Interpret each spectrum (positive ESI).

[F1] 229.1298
70.0655|100.0(C4H8N+)  84.0810|7.4(C5H10N+)
86.0715|4.1(C3H8N3+)  114.0664|51.9(C4H8N3O+ (*N=C1N=C(O)C(C)N1))
116.0708|38.2(C5H10NO2+ (*CCCC(N)C(=O)O))  127.0391|8.3(C6H7O3+)
137.0602|3.5  138.1027|4.0
155.0017|5.2  155.0344|3.9
166.0977|27.8(C8H12N3O+)  169.0501|5.0
173.0124|21.2  183.0990|4.3
184.1084|9.3(C8H14N3O2+)  189.0075|5.9
191.0231|3.8  201.0074|12.9
211.1192|4.2(C9H15N4O2+)  212.1035|6.9(C9H14N3O3+)
219.0180|21.8  229.1299|53.5(precursor)
Annotation: [M+H]+ of C9H16N4O3, probably CC1NC(=NCCCC(N)C(=O)O)N=C1O. Likely class: Carboxylic acids and derivatives. Confidence 0.84. Retention 59 s.
Possible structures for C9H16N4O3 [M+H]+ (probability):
  CC1NC(=NCCCC(N)C(=O)O)N=C1O: 84%
  other: 16%

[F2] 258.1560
70.0655|20.8(C4H8N+)  84.0447|14.1(C4H6NO+)
84.0810|30.9(C5H10N+)  86.0966|5.4(C5H12N+)
98.0602|21.7(C5H8NO+)  104.1071|37.0(C5H14NO+)
112.0761|7.5(C6H10NO+)  125.0000|8.2
125.0711|14.5(C6H9N2O+)  127.0867|7.4(C6H11N2O+)
129.1024|12.5(C6H13N2O+)  139.0501|8.4(C6H7N2O2+)
153.1024|6.2(C8H13N2O+)  155.0818|58.0(C7H11N2O2+)
181.0974|18.1(C9H13N2O2+)  195.1131|6.5
197.1036|12.2(C8H13N4O2+)  199.1080|66.0(C9H15N2O3+)
214.1302|27.9(C8H16N5O2+)  223.1076|10.6
241.1213|15.1  258.1573|100.0(precursor)
Annotation: Likely formula C10H19N5O3 ([M+H]+, ion C10H20N5O3+). Confidence 0.83. Retention 64 s.
Possible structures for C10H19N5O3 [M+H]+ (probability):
  CC(O)C1NC(=O)C(CCCNC(=N)N)NC1=O (in silico): 16%
  other: 84%

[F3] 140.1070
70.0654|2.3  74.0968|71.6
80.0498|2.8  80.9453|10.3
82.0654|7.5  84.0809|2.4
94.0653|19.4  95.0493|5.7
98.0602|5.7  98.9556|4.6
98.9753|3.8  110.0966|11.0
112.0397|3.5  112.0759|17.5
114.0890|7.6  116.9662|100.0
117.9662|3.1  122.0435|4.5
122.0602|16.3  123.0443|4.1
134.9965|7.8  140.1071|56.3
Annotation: Tentative composition C8H14NO+. Retention 76 s.

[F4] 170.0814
124.0759|5.8(C7H10NO+)  128.0709|2.2
134.0602|47.4(C8H8NO+)  142.0867|2.8
152.0709|100.0(C8H10NO2+)  170.0814|21.0(precursor)
Annotation: [M+H]+ of C8H11NO3, probably pyridoxine, Cc1ncc(CO)c(CO)c1O. Likely class: Pyridines and derivatives. Confidence 0.90. Retention 78 s.
Possible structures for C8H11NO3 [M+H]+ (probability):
  pyridoxine, Cc1ncc(CO)c(CO)c1O: 90%
  other: 10%

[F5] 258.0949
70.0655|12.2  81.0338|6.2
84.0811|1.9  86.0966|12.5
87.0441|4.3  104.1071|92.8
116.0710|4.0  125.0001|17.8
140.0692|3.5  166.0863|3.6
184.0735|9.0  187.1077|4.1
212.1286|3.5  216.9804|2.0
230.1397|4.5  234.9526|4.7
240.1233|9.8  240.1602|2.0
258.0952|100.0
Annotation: Small ions: 104.1071 C5H14NO+, 86.0966 C5H12N+, 81.0338 C5H5O+, 70.0655 C4H8N+. Possible markers: 104.1071 (choline). Ranked ion formulas (unconfirmed): C15H16NOS+, score 0.27; C9H17NNaO6+, score 0.16. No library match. Retention 83 s.

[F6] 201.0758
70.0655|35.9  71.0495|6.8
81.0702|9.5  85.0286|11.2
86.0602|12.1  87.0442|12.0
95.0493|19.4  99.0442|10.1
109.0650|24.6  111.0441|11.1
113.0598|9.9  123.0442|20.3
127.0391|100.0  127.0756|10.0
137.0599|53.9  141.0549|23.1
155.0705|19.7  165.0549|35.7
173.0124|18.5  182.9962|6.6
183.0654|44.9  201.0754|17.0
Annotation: Neutral losses: H2O to 183.0654, 2 H2O to 165.0549, C2H4O2 to 141.0549, CH2O2 + H2O to 137.0599. Small ions: 155.0705 C8H11O3+, 141.0549 C7H9O3+, 127.0756 C7H11O2+, 127.0391 C6H7O3+, 123.0442 C7H7O2+, 113.0598 C6H9O2+, 111.0441 C6H7O2+, 109.0650 C7H9O+, 99.0442 C5H7O2+, 95.0493 C6H7O+, 87.0442 C4H7O2+, 85.0286 C4H5O2+, 81.0702 C6H9+, 71.0495 C4H7O+, 70.0655 C4H8N+. Possible markers: 70.0655 (proline immonium). No formula scored well. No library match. Retention 92 s.

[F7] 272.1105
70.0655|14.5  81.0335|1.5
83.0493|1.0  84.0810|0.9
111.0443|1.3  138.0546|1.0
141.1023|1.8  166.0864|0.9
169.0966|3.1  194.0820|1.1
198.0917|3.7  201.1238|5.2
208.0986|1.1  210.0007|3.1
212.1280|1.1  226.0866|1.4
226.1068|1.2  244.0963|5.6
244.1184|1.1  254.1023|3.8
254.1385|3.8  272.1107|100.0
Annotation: Small ions: 141.1023 C7H13N2O+, 84.0810 C5H10N+, 83.0493 C5H7O+, 81.0335 C5H5O+, 70.0655 C4H8N+. Possible markers: 70.0655 (proline immonium). No formula scored well. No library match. Retention 157 s.

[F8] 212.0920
70.0655|11.0(C4H8N+)  80.0498|12.2(C5H6N+)
81.0337|17.0(C5H5O+)  83.0493|16.1(C5H7O+)
86.0602|56.6(C4H8NO+)  87.0442|26.2(C4H7O2+)
98.0602|51.8(C5H8NO+)  110.0967|11.4(C7H12N+)
111.0442|36.0(C6H7O2+)  124.0759|18.9(C7H10NO+)
125.0711|39.6  127.0391|37.1(C6H7O3+)
136.0759|53.7(C8H10NO+)  138.0915|34.6(C8H12NO+)
148.0757|14.2(C9H10NO+)  152.0708|59.1(C8H10NO2+)
166.0865|59.1(C9H12NO2+)  184.0972|21.2(C9H14NO3+)
194.0814|68.0(C10H12NO3+)  194.1174|11.7
195.0767|69.0  212.0916|100.0(precursor)
Annotation: The ion is C10H14NO4+. Confidence 0.99. Retention 168 s.

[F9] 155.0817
70.0655|29.8(C4H8N+)  72.9375|1.4
79.0545|2.6(C6H7+)  81.0702|7.5(C6H9+)
82.0654|11.2(C5H8N+)  83.0494|1.7(C5H7O+)
85.0287|2.1(C4H5O2+)  85.0649|1.4(C5H9O+)
90.9480|1.6  95.0493|6.4(C6H7O+)
99.0918|7.0(C5H11N2+)  109.0650|8.3
111.0441|6.0(C6H7O2+)  113.0599|4.3(C6H9O2+)
127.0757|2.9  127.0867|21.8(C6H11N2O+)
131.9507|1.5  137.0241|1.5
137.0600|13.7  137.0792|2.7
149.9609|1.4  155.0816|100.0(precursor)
Annotation: [M+H]+ of C7H10N2O2; probably Cyclo-prolylglycine, O=C1NCC(=O)N2CCCC12 or a near isomer. Likely class: Carboxylic acids and derivatives. Confidence 0.81. Retention 193 s.
Possible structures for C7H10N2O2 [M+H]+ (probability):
  Cyclo-prolylglycine, O=C1NCC(=O)N2CCCC12: 81%
  3-propylidenepiperazine-2,5-dione, CCC=C1NC(=O)CNC1=O: 9%
  3-propan-2-ylidenepiperazine-2,5-dione, CC(C)=C1NC(=O)CNC1=O: 3%
  other: 7%

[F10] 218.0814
80.0497|7.1(C5H6N+)  87.0442|11.3(C4H7O2+)
95.0492|33.6(C6H7O+)  108.0445|17.7(C6H6NO+)
114.0913|8.1  130.0652|10.2(C9H8N+)
134.0603|7.3(C8H8NO+)  144.0809|23.4(C10H10N+)
146.0602|10.7(C9H8NO+)  148.0758|21.2(C9H10NO+)
160.0760|11.8(C10H10NO+)  162.0916|9.8(C10H12NO+)
172.0759|41.9(C11H10NO+)  175.0626|7.3(C10H9NO2+•)
176.0709|45.5(C10H10NO2+)  184.9566|11.8
190.0863|32.3(C11H12NO2+)  194.9432|48.0
200.0709|34.1(C12H10NO2+)  200.1281|27.8
212.9522|15.4  218.0820|100.0(precursor)
Annotation: The ion is C12H12NO3+. Confidence 0.99. Retention 342 s.
Possible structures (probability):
  O=Cc1ccc(CO)n1Cc1ccc(CO)o1 as [M+H-H2O]+: 19%
  7-hydroxy-4,4a,6,7-tetrahydrophenoxazin-3-one, O=C1C=CC2=NC3=C(CC(O)C=C3)OC2C1 as [M+H]+: 3%
  other: 78%

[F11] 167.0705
79.0545|15.5(C6H7+)  91.0544|20.2(C7H7+)
93.0700|39.2(C7H9+)  95.0493|22.2(C6H7O+)
97.0648|15.8(C6H9O+)  103.0544|13.8(C8H7+)
107.0494|12.2(C7H7O+)  107.9060|15.1
111.0443|9.6(C6H7O2+)  111.0805|16.5(C7H11O+)
113.9639|12.2  121.0286|21.8(C7H5O2+)
121.0650|62.4(C8H9O+)  125.0599|39.6(C7H9O2+)
125.9169|13.8  131.0493|7.8(C9H7O+)
137.0793|12.5  139.0757|31.4(C8H11O2+)
143.9274|48.6  149.0235|24.9
149.0602|32.6(C9H9O2+)  167.0706|100.0(precursor)
Annotation: Likely formula C9H10O3 ([M+H]+, ion C9H11O3+). Confidence 0.73. Retention 384 s.

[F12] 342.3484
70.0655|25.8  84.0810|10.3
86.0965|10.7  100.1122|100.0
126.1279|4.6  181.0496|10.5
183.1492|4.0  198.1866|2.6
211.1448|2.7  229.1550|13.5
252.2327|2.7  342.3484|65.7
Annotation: Small ions: 100.1122 C6H14N+, 86.0965 C5H12N+, 84.0810 C5H10N+, 70.0655 C4H8N+. Possible markers: 70.0655 (proline immonium). Ranked ion formulas (unconfirmed): C20H44N3O+, score 0.33. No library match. Retention 482 s.

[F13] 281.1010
70.0291|17.3(C3H4NO+)  74.0242|9.4(C2H4NO2+)
81.0338|48.6(C5H5O+)  120.0809|100.0
121.0844|11.9  136.0620|34.8(C5H6N5+)
162.0415|21.5(C6H4N5O+)  166.0865|23.5
181.0860|8.1  191.0344|10.6
191.0701|17.6(C9H9N3O2+•)  204.0786|17.8
205.0493|9.2  206.0577|10.8
209.0809|12.5  219.0658|16.8
220.0735|11.6  221.0813|38.7
223.0954|10.2  235.1078|20.4
263.0912|57.0  281.1018|27.8(precursor)
Annotation: Tentative composition C10H13N6O4+. A better scan would help confirm this. Confidence 0.58. Retention 482 s.
Possible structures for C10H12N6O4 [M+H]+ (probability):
  3-hydroxy-2-(7H-purin-6-ylcarbamoylamino)butanoic acid, CC(O)C(NC(=O)Nc1ncnc2nc[nH]c12)C(=O)O: 26%
  other: 74%

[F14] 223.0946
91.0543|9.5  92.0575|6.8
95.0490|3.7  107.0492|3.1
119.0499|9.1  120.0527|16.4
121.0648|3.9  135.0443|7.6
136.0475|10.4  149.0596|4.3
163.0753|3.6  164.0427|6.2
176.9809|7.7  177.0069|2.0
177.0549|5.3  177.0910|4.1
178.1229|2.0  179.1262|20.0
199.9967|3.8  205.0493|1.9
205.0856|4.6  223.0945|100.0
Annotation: Tentative composition C10H16NaO4+. This ion alone may not settle the call. Retention 487 s.

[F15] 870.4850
73.0287|24.7(C3H5O2+)  81.0701|4.5(C6H9+)
85.0286|21.7(C4H5O2+)  91.0543|4.7(C7H7+)
97.0285|19.0(C5H5O2+)  105.0700|6.8(C8H9+)
107.0857|4.4(C8H11+)  115.0390|11.7(C5H7O3+)
119.0857|4.5(C9H11+)  127.0392|6.8(C6H7O3+)
133.1012|4.8(C10H13+)  142.1226|7.4(C8H16NO+)
145.0498|5.8(C6H9O4+)  145.1014|7.9(C11H13+)
147.1169|9.4(C11H15+)  159.1171|7.8(C12H15+)
161.1326|19.9(C12H17+)  173.1324|6.7(C13H17+)
255.2107|24.3(C19H27+)  396.3261|5.3(C27H42NO+)
414.3370|7.5(C27H44NO2+)  870.4857|100.0(precursor)
Annotation: Likely formula C44H71NO16 ([M+H]+, ion C44H72NO16+). Likely class: Steroids and steroid derivatives. Confidence 0.86. Retention 505 s.

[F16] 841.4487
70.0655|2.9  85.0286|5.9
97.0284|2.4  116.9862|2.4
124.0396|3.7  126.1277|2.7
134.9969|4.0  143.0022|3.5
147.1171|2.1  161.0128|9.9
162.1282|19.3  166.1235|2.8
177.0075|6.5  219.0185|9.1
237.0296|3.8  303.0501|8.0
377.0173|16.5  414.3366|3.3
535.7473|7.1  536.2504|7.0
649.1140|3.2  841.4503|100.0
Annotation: Small ions: 166.1235 C10H16NO+, 162.1282 C11H16N+, 147.1171 C11H15+, 126.1277 C8H16N+, 124.0396 C6H6NO2+, 97.0284 C5H5O2+, 85.0286 C4H5O2+, 70.0655 C4H8N+. No formula scored well. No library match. Retention 511 s.

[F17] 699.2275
79.0545|2.5  87.0264|3.3
106.0652|100.0(C7H8N+)  114.0373|4.9(C5H8NS+)
118.0653|5.2(C8H8N+)  146.0602|4.5(C9H8NO+)
160.0429|16.4(C6H10NO2S+)  163.0868|4.3(C9H11N2O+)
173.0712|5.8(C10H9N2O+)  174.0553|6.7(C10H8NO2+)
189.0693|3.1  191.0816|4.0
192.0479|3.6  201.0661|7.1
213.0661|3.4  222.0917|2.7
259.0707|4.2  279.1126|2.8
333.0905|14.9  334.1192|3.3
350.1176|10.7  381.1556|4.6
Annotation: Likely formula C32H38N6O8S2 ([M+H]+, ion C32H39N6O8S2+). Likely class: Peptidomimetics. Confidence 0.89. Retention 529 s.
Possible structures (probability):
  CC1(C)SC(C(NC(=O)C(N)c2ccccc2)C(=O)NC(C(=O)NC2C(=O)N3C2SC(C)(C)C3C(=O)O)c2ccccc2)NC1C(=O)O as [M+H]+: 47%
  Ampicillin, CC1(C)SC2C(NC(=O)C(N)c3ccccc3)C(=O)N2C1C(=O)O as [2M+H]+: 20%
  other: 33%

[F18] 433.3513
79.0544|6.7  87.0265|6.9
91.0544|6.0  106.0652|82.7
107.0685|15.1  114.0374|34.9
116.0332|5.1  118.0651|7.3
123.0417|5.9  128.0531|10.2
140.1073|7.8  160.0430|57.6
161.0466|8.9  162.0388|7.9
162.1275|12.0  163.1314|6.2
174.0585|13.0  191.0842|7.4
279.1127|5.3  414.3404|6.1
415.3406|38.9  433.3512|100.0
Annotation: Neutral losses: H2O to 415.3406. Small ions: 162.1275 C11H16N+, 140.1073 C8H14NO+, 118.0651 C8H8N+, 106.0652 C7H8N+, 91.0544 C7H7+, 79.0544 C6H7+. No formula scored well. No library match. Retention 543 s.

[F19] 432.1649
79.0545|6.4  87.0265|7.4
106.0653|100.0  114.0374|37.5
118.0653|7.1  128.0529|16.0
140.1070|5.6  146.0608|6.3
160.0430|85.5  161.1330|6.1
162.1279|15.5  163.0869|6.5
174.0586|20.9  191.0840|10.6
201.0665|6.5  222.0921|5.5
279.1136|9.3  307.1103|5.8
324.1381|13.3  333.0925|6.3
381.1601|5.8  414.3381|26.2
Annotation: Small ions: 162.1279 C11H16N+, 161.1330 C12H17+, 140.1070 C8H14NO+, 118.0653 C8H8N+, 106.0653 C7H8N+, 79.0545 C6H7+. No formula scored well. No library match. Retention 545 s.

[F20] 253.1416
81.0701|4.3(C6H9+)  93.0699|1.7(C7H9+)
95.0855|4.5(C7H11+)  97.0648|1.5(C6H9O+)
105.0696|3.0(C8H9+)  107.0856|1.8(C8H11+)
109.0650|3.1(C7H9O+)  109.1013|1.5(C8H13+)
121.1014|1.5(C9H13+)  123.0803|3.5(C8H11O+)
127.0388|3.2(C6H7O3+)  135.0803|3.1(C9H11O+)
137.0599|1.7(C8H9O2+)  175.1113|1.5(C12H15O+)
179.0345|3.3  193.0494|1.4
195.0996|3.7(C9H16NaO3+)  207.0655|3.2
207.0995|10.6(C10H16NaO3+)  235.0600|3.8
235.1316|3.2(C12H20NaO3+)  253.1411|100.0(precursor)
Annotation: Tentative composition C12H22NaO4+. Confidence 0.52. Retention 550 s.

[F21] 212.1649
80.0498|21.9  81.0701|34.5(C6H9+)
83.0858|54.2(C6H11+)  86.0603|60.3
87.0443|29.3(C4H7O2+)  93.0699|33.7(C7H9+)
95.0858|22.7(C7H11+)  97.0650|20.2(C6H9O+)
98.0602|77.1  107.0857|28.3(C8H11+)
111.0442|27.6(C6H7O2+)  127.0393|32.3
136.0759|86.2  138.0914|37.2
148.0760|20.4  149.1328|55.6(C11H17+)
152.0709|71.1  166.0866|78.9
166.1594|80.2(C11H20N+)  167.1435|21.6(C11H19O+)
194.0815|83.6  212.1646|100.0(precursor)
Annotation: Tentative composition C12H22NO2+. Confidence 0.60. Retention 577 s.

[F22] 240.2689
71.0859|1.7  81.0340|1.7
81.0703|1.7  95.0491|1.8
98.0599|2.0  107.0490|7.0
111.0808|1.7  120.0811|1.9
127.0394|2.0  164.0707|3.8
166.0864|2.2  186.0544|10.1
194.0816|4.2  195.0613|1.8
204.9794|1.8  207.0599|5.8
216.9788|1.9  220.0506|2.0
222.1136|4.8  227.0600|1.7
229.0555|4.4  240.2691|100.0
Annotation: Small ions: 71.0859 C5H11+. No formula scored well. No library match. Retention 581 s.

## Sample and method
MS platform: Q Exactive
Run type: pooled QC
Method: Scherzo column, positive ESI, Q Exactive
Project: Tomato Endophyte Positive Mode
Tags: Tomato, Endophyte
